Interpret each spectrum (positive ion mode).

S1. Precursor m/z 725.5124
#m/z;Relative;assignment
81.0713;0.04;
95.0864;0.05;C7H11+
109.1018;0.04;C8H13+
121.1019;0.03;
123.1171;0.04;C9H15+
137.1331;0.03;
148.9975;0.09;
183.0420;0.08;C5H12O5P+
245.2259;0.04;
263.2368;0.11;C18H31O+
337.2743;0.16;C21H37O3+
338.2768;0.03;
596.4755;0.04;
599.5040;1.00;C39H67O4+
600.5070;0.44;
601.5124;0.10;
603.5358;0.10;C39H71O4+
722.4805;0.06;
Call: Ion C41H74O8P+, likely [M+H]+ of C41H73O8P; structure open. Confidence 0.98. Retention 10.2 min.
Chance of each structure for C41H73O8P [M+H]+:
- 0.30 CCCCCC=CCC=CCCCCCCCC(=O)OCC(COP(=O)(O)OCC)OC(=O)CCCCCCCC=CCC=CCCCCC
- 0.09 CCC=CCC=CCC=CCCCCCCCCCC(=O)OC(COC(=O)CCCCCCCC=CCCCCCC)COP(=O)(O)OCC
- 0.61 other

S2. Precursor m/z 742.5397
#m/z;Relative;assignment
148.9975;0.58;
183.0427;0.06;C5H12O5P+
263.2348;0.12;
306.2796;0.13;C20H36NO+
308.2946;0.36;C20H38NO+
309.2968;0.10;
337.2735;0.19;C21H37O3+
339.2915;0.07;
467.2542;0.14;
599.5043;1.00;C39H67O4+
600.5067;0.33;
601.5173;0.22;
602.5216;0.08;
603.5331;0.21;
604.5411;0.06;
621.4857;0.58;C34H70O7P+
622.4906;0.07;
739.5547;0.05;
Call: Ion C41H77NO8P+, likely [M+H]+ of C41H76NO8P; structure open. Likely class: Glycerophospholipids. Confidence 0.85. Retention 10.3 min.

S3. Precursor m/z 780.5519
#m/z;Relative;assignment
146.9817;0.15;C2H5NaO4P+
184.0732;1.00;
185.0768;0.05;
575.5037;0.06;
597.4865;0.11;
598.4916;0.04;
721.4802;0.11;C39H71NaO8P+ (loss of C3H9N)
722.4835;0.05;
780.5507;0.18;C42H80NNaO8P+ (precursor)
Call: Best ion formula, uncertain: C42H80NNaO8P+. Likely class: Glycerophospholipids. Confidence 0.62. Retention 9.3 min.

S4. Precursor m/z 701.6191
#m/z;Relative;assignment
105.0707;0.04;
131.0849;0.04;C10H11+
355.2997;0.10;C25H39O+
367.3011;0.03;
384.3270;1.00;C26H42NO+
385.3297;0.28;
386.3344;0.04;
401.3528;0.43;C26H45N2O+
402.3564;0.13;
665.5993;0.29;C44H77N2O2+ (loss of 2 H2O)
666.6024;0.14;
Call: Best ion formula, uncertain: C44H81N2O4+. Likely class: Fatty Acyls. Confidence 0.67. Retention 9.6 min.
Chance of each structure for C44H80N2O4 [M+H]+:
- 0.28 CCCCCCC(O)CCCCCCCCCCC(=O)NCc1cccc(CNC(=O)CCCCCCCCCCC(O)CCCCCC)c1
- 0.17 CCCCCCC(O)CCCCCCCCCCC(=O)NCc1ccc(CNC(=O)CCCCCCCCCCC(O)CCCCCC)cc1
- 0.03 CCCCCCCC(O)CCCCCCCCCC(=O)NCc1cccc(CNC(=O)CCCCCCCCCC(O)CCCCCCC)c1
- 0.52 other

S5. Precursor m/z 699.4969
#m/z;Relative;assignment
95.0870;0.05;
109.1016;0.05;C8H13+
121.1016;0.04;
123.1181;0.04;
135.1171;0.06;C10H15+
148.9982;0.05;
183.0422;0.09;C5H12O5P+
237.2210;0.07;C16H29O+
262.2537;0.13;
263.2374;0.09;C18H31O+
311.2591;0.07;C19H35O3+
337.2740;0.08;C21H37O3+
573.4883;1.00;C37H65O4+
574.4918;0.39;
575.4980;0.10;
577.5184;0.12;C37H69O4+
599.5009;0.04;
696.4709;0.04;
Call: Ion C39H72O8P+, likely [M+H]+ of C39H71O8P; structure open. Likely class: Glycerophospholipids. Confidence 0.94. Retention 10.0 min.
Chance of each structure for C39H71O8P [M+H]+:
- 0.30 CCCCCC=CCC=CCCCCCCCC(=O)OC(COC(=O)CCCCCCCC=CCCCCCC)COP(=O)(O)OCC
- 0.04 CCC=CCC=CCC=CCCCCCCCCCC(=O)OC(COC(=O)CCCCCCCCCCCCC)COP(=O)(O)OCC
- 0.03 CCCC=CCC=CCCCCCCCC(=O)OC(COC(=O)CCCCCCCC=CCCCCCCCC)COP(=O)(O)OCC
- 0.63 other

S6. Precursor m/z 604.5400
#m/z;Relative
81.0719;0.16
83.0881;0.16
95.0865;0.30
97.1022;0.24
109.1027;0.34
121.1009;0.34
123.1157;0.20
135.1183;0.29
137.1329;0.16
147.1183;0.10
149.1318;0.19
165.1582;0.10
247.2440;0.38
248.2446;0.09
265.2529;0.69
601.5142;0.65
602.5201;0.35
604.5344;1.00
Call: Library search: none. No confident formula. By mass alone: 137.1329 C10H17+, 121.1009 C9H13+. Retention 10.2 min.

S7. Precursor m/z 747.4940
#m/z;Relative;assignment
148.9980;1.00;C2H7NaO4P+
263.2358;0.07;C16H32NaO+
309.2993;0.08;
337.2754;0.06;C21H37O3+
467.2538;0.14;C23H41NaO6P+
573.4871;0.14;
575.5041;0.07;
599.5032;0.25;
600.5061;0.10;
601.5098;0.07;
603.5357;0.69;
604.5383;0.33;
605.5401;0.06;
621.4863;0.60;
622.4890;0.28;
623.4940;0.09;
625.5186;0.18;C39H70NaO4+
747.4926;0.72;C41H73NaO8P+ (precursor)
Call: Ion C41H73NaO8P+, likely [M+Na]+ of C41H73O8P; structure open. Likely class: Glycerophospholipids. Confidence 0.96. Retention 10.1 min.
Chance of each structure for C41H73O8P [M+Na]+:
- 0.30 CCCCCC=CCC=CCCCCCCCC(=O)OCC(COP(=O)(O)OCC)OC(=O)CCCCCCCC=CCC=CCCCCC
- 0.12 CCCC=CCC=CCCCCCCCC(=O)OCC(COP(=O)(O)OCC)OC(=O)CCCCCCCCCC=CCC=CCCCCC
- 0.05 CCC=CCC=CCC=CCC=CCCC(=O)OC(COC(=O)CCCCCCCCCCCCCCCCCCC)COP(=O)(O)OCC
- 0.04 CCCCC=CCC=CCCCCCCCC(=O)OCC(COP(=O)(O)OCC)OC(=O)CCCCCCCC=CCC=CCCCCCC
- 0.49 other

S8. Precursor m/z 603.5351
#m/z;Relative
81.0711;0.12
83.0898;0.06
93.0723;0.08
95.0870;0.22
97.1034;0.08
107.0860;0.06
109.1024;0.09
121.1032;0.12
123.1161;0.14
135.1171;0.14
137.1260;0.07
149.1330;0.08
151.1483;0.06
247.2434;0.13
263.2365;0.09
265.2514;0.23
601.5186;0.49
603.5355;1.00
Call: Best ion formula, uncertain: C39H71O4+. This spectrum alone may not be enough to confirm it. Retention 9.8 min.

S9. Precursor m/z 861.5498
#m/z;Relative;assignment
109.1004;0.04;
123.1176;0.03;
263.2386;0.07;
265.2538;0.06;C18H33O+
283.0191;0.24;
337.2739;0.04;
339.2867;0.04;
576.5095;0.04;
601.5198;1.00;C39H69O4+
602.5226;0.47;
603.5340;0.55;C39H71O4+
604.5388;0.20;
858.5201;0.06;
859.5265;0.04;
Call: Ion C45H82O13P+, likely [M+H]+ of C45H81O13P; structure open. Confidence 0.83. Retention 9.8 min.

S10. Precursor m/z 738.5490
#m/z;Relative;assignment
306.2792;0.04;C20H36NO+
307.2810;0.01;
308.2950;0.15;C20H38NO+
309.3024;0.02;
337.2747;0.07;C21H37O3+
338.2800;0.01;
339.2867;0.02;C19H40NaO3+
484.3295;0.01;C26H46NO7+
595.4712;0.01;
599.4987;0.02;
600.5090;0.01;
601.5181;0.07;C37H70NaO4+
602.5229;0.01;
603.5374;0.01;C39H71O4+
738.5494;1.00;C40H77NNaO9+ (precursor)
Call: Likely the lipid HexCer 34:1;O3 (C40H77NO9, [M+Na]+). This ion alone may not settle the call. Confidence 0.80. Retention 10.1 min.

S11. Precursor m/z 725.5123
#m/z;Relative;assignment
95.0865;0.07;C7H11+
109.1023;0.05;C8H13+
121.1012;0.04;C9H13+
123.1172;0.05;C9H15+
148.9976;0.18;
183.0420;0.10;C5H12O5P+
245.2256;0.04;
263.2372;0.13;C18H31O+
337.2733;0.16;C21H37O3+
574.4915;0.05;
596.4738;0.09;
597.4805;0.05;
599.5038;1.00;C39H67O4+
600.5076;0.46;
601.5119;0.13;
603.5352;0.18;C39H71O4+
604.5387;0.04;
722.4821;0.10;
Call: Ion C41H74O8P+, likely [M+H]+ of C41H73O8P; structure open. Confidence 0.97. Retention 10.1 min.
Chance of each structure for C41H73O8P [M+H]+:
- 0.30 CCCCCC=CCC=CCCCCCCCC(=O)OCC(COP(=O)(O)OCC)OC(=O)CCCCCCCC=CCC=CCCCCC
- 0.09 CCC=CCC=CCC=CCCCCCCCCCC(=O)OC(COC(=O)CCCCCCCC=CCCCCCC)COP(=O)(O)OCC
- 0.61 other

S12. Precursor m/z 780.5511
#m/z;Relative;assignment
146.9823;0.16;C2H5NaO4P+
184.0736;1.00;
185.0762;0.04;
575.5075;0.05;
597.4850;0.12;
598.4910;0.06;
615.4962;0.03;
721.4776;0.11;C39H71NaO8P+ (loss of C3H9N)
722.4785;0.06;
780.5516;0.19;C42H80NNaO8P+ (precursor)
Call: Best ion formula, uncertain: C42H80NNaO8P+. Likely class: Glycerophospholipids. Confidence 0.62. Retention 9.2 min.

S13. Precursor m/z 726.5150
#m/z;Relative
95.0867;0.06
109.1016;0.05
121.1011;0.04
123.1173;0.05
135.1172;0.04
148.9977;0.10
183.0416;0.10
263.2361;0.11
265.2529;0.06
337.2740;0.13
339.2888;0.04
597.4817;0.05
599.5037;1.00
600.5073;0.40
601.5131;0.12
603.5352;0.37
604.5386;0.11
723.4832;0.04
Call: Tentatively CCC=CCC=CCC=CCCCCCC(=O)OC(COC(=O)CCCCCCCCCC=CCCCCCCCC)COP(=O)(O)OCC or a related isomer (C41H73O8P, [M+H]+). What was isolated is the M+1 isotope of that ion. Confidence 0.52. Retention 10.1 min.

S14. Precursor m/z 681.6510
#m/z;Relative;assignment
100.1125;0.08;C6H14N+
364.3582;0.19;C24H46NO+
365.3614;0.05;
381.3842;1.00;C24H49N2O+
382.3871;0.28;
383.3918;0.03;
645.6298;0.71;C42H81N2O2+ (loss of 2 H2O)
646.6327;0.32;
647.6395;0.08;
663.6423;0.06;C42H83N2O3+ (loss of H2O)
Call: Tentatively CCCCCCC(O)CCCCCCCCCCC(=O)NCCCCCCNC(=O)CCCCCCCCCCC(O)CCCCCC or a related isomer (C42H84N2O4, [M+H]+). Likely class: Fatty Acyls. Confidence 0.51. Retention 9.6 min.
Chance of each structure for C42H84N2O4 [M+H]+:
- 0.51 CCCCCCC(O)CCCCCCCCCCC(=O)NCCCCCCNC(=O)CCCCCCCCCCC(O)CCCCCC
- 0.04 CCCCCCCCC(O)CCCCCCCCC(=O)NCCCCCCNC(=O)CCCCCCCCC(O)CCCCCCCC
- 0.45 other

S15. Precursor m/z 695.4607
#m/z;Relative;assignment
121.1018;0.11;C9H13+
135.1171;0.10;C10H15+
137.1320;0.07;C10H17+
148.9982;0.56;C2H7NaO4P+
183.0423;0.07;
237.2220;0.10;C16H29O+
262.2533;0.33;
263.2415;0.09;
441.2406;0.11;C23H38O6P+
516.4791;0.08;
547.4744;0.24;C35H63O4+
548.4728;0.10;
569.4540;0.37;
570.4572;0.18;
573.4871;1.00;C35H66NaO4+
574.4910;0.19;
599.5032;0.19;C37H68NaO4+ (loss of HO4P)
695.4630;0.48;C37H69NaO8P+ (precursor)
Call: Best ion formula, uncertain: C37H69NaO8P+. Confidence 0.59. Retention 10.0 min.
Chance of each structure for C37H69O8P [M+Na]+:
- 0.11 CCCCCCC=CCCCCCCCC(=O)OCC(COP(=O)(O)OCC)OC(=O)CCCCCCCC=CCCCCCC
- 0.89 other

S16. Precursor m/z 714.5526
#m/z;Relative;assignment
233.2262;0.05;C17H29+
245.2262;0.04;
250.2529;0.12;C17H32N+
262.2531;1.00;C18H32N+
263.2569;0.19;
272.2589;0.05;C16H34NO2+
280.2635;0.14;C18H34NO+
504.4787;0.05;C33H62NO2+
516.4784;0.22;C34H62NO2+
517.4810;0.08;
518.4909;0.06;
534.4883;0.17;C34H64NO3+
535.4928;0.06;
575.5036;0.08;C37H67O4+
576.5069;0.03;
696.5409;0.06;C40H74NO8+ (loss of H2O)
Call: A weak lead: HexCer 34:2;O3, C40H75NO9, [M+H]+. Confidence 0.53. Retention 9.9 min.

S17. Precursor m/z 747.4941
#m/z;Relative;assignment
148.9974;1.00;C2H7NaO4P+
167.0082;0.04;
184.0729;0.04;
263.2376;0.06;C18H31O+
309.2963;0.05;
467.2546;0.12;C23H41NaO6P+
573.4886;0.06;C37H65O4+
575.5015;0.04;C35H68NaO4+
599.5046;0.24;C39H67O4+
600.5086;0.10;
601.5175;0.06;C37H70NaO4+
603.5337;0.35;
604.5410;0.16;
621.4862;0.61;
622.4908;0.29;
623.4918;0.07;
625.5175;0.12;C39H70NaO4+
747.4940;0.81;C41H73NaO8P+ (precursor)
Call: Ion C41H73NaO8P+, likely [M+Na]+ of C41H73O8P; structure open. Likely class: Glycerophospholipids. Confidence 0.97. Retention 10.1 min.
Chance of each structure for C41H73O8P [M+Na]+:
- 0.30 CCCCCC=CCC=CCCCCCCCC(=O)OCC(COP(=O)(O)OCC)OC(=O)CCCCCCCC=CCC=CCCCCC
- 0.12 CCCC=CCC=CCCCCCCCC(=O)OCC(COP(=O)(O)OCC)OC(=O)CCCCCCCCCC=CCC=CCCCCC
- 0.05 CCC=CCC=CCC=CCC=CCCC(=O)OC(COC(=O)CCCCCCCCCCCCCCCCCCC)COP(=O)(O)OCC
- 0.04 CCCCC=CCC=CCCCCCCCC(=O)OCC(COP(=O)(O)OCC)OC(=O)CCCCCCCC=CCC=CCCCCCC
- 0.49 other

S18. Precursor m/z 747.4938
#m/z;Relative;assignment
148.9977;1.00;C2H7NaO4P+
167.0081;0.05;C2H9NaO5P+
263.2367;0.06;C18H31O+
467.2538;0.17;C23H41NaO6P+
468.2574;0.04;
485.2653;0.04;C23H43NaO7P+
573.4884;0.03;
599.5041;0.29;
600.5075;0.13;
601.5114;0.06;
603.5334;0.18;
604.5379;0.08;
621.4853;0.64;
622.4882;0.27;
623.4908;0.07;
625.5175;0.06;C39H70NaO4+
639.4963;0.03;
747.4935;0.77;C41H73NaO8P+ (precursor)
Call: Ion C41H73NaO8P+, likely [M+Na]+ of C41H73O8P; structure open. Likely class: Glycerophospholipids. Confidence 0.97. Retention 10.2 min.
Chance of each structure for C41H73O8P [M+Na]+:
- 0.30 CCCCCC=CCC=CCCCCCCCC(=O)OCC(COP(=O)(O)OCC)OC(=O)CCCCCCCC=CCC=CCCCCC
- 0.12 CCCC=CCC=CCCCCCCCC(=O)OCC(COP(=O)(O)OCC)OC(=O)CCCCCCCCCC=CCC=CCCCCC
- 0.05 CCC=CCC=CCC=CCC=CCCC(=O)OC(COC(=O)CCCCCCCCCCCCCCCCCCC)COP(=O)(O)OCC
- 0.04 CCCCC=CCC=CCCCCCCCC(=O)OCC(COP(=O)(O)OCC)OC(=O)CCCCCCCC=CCC=CCCCCCC
- 0.49 other

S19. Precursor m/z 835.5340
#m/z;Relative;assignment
239.2372;0.06;C16H31O+
263.2378;0.05;C18H31O+
313.2743;0.04;C19H37O3+
575.5038;1.00;C37H67O4+
576.5073;0.45;
577.5152;0.17;
578.5204;0.04;
Call: A weak lead: PI 34:2, C43H79O13P, [M+H]+. Confidence 0.64. Retention 9.6 min.

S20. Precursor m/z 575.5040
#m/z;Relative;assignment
71.0872;0.04;
81.0720;0.10;
93.0709;0.07;C7H9+
95.0857;0.17;C7H11+
107.0855;0.05;C8H11+
109.1006;0.18;C8H13+
119.0855;0.05;C9H11+
121.1012;0.06;C9H13+
123.1177;0.15;C9H15+
133.1029;0.04;
135.1177;0.06;C10H15+
137.1347;0.04;
149.1322;0.08;C11H17+
239.2357;0.10;
263.2370;0.12;C18H31O+
573.3915;0.06;
573.5052;0.05;
575.5053;1.00;C37H67O4+ (precursor)
Call: Ion C37H67O4+, likely [M+H-H2O]+ of C37H68O5; structure open. Likely class: Glycerolipids. A better scan would help confirm this. Confidence 0.89. Retention 9.5 min.

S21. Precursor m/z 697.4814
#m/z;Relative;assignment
123.1157;0.11;
135.1162;0.10;C10H15+
137.1331;0.10;C10H17+
261.2216;0.11;C18H29O+
262.2542;0.34;
263.2386;0.15;
311.2574;0.13;
337.2726;0.12;
384.3261;0.41;
401.3505;0.23;
520.4715;0.12;
571.4723;1.00;C37H63O4+
572.4735;0.45;
573.4822;0.09;
599.5053;0.65;C39H67O4+ (loss of H3PO4)
600.5059;0.26;
601.5180;0.12;
665.5928;0.10;
Call: Ion C39H70O8P+, likely [M+H]+ of C39H69O8P; structure open. Likely class: Glycerophospholipids. Confidence 0.82. Retention 9.6 min.
Chance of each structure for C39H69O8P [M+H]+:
- 0.15 CCC=CCC=CCC=CCCCCCCCC(=O)OC(COC(=O)CCCCCCCC=CCCCCCC)COP(=O)(O)OCC
- 0.08 CCC=CCC=CCC=CCCCCCCCCCC(=O)OC(COC(=O)CCCCCCCC=CCCCC)COP(=O)(O)OCC
- 0.05 CCCC=CCC=CCCCCCCCC(=O)OCC(COP(=O)(O)OCC)OC(=O)CCCCCCCC=CCC=CCCCCC
- 0.04 CCC=CCC=CCC=CCCCCCC(=O)OC(COC(=O)CCCCCCCC=CCCCCCCCC)COP(=O)(O)OCC
- 0.68 other

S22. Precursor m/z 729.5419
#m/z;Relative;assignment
95.0868;0.04;
109.1023;0.03;
121.1020;0.04;C9H13+
135.1169;0.07;C10H15+
148.9991;0.04;
183.0414;0.06;C5H12O5P+
184.0742;0.06;
247.2420;0.04;C18H31+
265.2538;0.11;C18H33O+
266.2552;0.03;
339.2888;0.12;
600.5022;0.04;
601.5195;0.10;C39H69O4+
602.5249;0.04;
603.5352;1.00;C39H71O4+
604.5381;0.40;
605.5405;0.07;
726.5128;0.04;
Call: Tentatively CCCCCCCCC=CCCCCCCCC(=O)OCC(COP(=O)(O)OCC)OC(=O)CCCCCCCC=CCCCCCCCC or a related isomer (C41H77O8P, [M+H]+). Likely class: Glycerophospholipids. Confidence 0.65. Retention 9.8 min.
Chance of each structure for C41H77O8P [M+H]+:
- 0.65 CCCCCCCCC=CCCCCCCCC(=O)OCC(COP(=O)(O)OCC)OC(=O)CCCCCCCC=CCCCCCCCC
- 0.07 CCCCCCCCC=CCCCCCCCC(=O)OCC(COP(=O)(OC)OC)OC(=O)CCCCCCCC=CCCCCCCCC
- 0.05 CCCCCCCC=CCCCCCCCC(=O)OCC(COP(=O)(O)OCC)OC(=O)CCCCCCCC=CCCCCCCCCC
- 0.23 other

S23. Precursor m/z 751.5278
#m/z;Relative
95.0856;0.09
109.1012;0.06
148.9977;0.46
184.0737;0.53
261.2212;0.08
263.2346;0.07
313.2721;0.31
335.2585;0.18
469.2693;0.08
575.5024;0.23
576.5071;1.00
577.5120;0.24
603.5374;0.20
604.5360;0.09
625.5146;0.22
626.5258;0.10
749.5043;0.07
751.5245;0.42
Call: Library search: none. No confident formula. By mass alone: 109.1012 C8H13+, 95.0856 C7H11+. Retention 9.4 min.

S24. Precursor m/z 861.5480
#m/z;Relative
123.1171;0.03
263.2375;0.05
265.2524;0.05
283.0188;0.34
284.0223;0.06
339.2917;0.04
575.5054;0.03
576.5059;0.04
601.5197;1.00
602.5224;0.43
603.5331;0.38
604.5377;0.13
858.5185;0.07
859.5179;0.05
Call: Ion C45H82O13P+, likely [M+H]+ of C45H81O13P; structure open. Retention 9.7 min.

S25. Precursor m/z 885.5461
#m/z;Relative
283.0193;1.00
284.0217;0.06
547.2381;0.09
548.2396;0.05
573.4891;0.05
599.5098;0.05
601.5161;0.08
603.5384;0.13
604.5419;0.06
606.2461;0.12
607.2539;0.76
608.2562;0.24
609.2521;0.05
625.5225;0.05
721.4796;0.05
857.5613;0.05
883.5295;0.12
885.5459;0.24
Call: Ion C45H83NaO13P+, likely [M+Na]+ of C45H83O13P; structure open. Retention 10.2 min.

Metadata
Source given for the study: food metagenome
MS platform: maXis
Extract: ethanol
Material: food and beverage
Method: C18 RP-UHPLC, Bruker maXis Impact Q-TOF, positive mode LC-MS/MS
Project: Global Foodomics dataset 3500
Tags: food
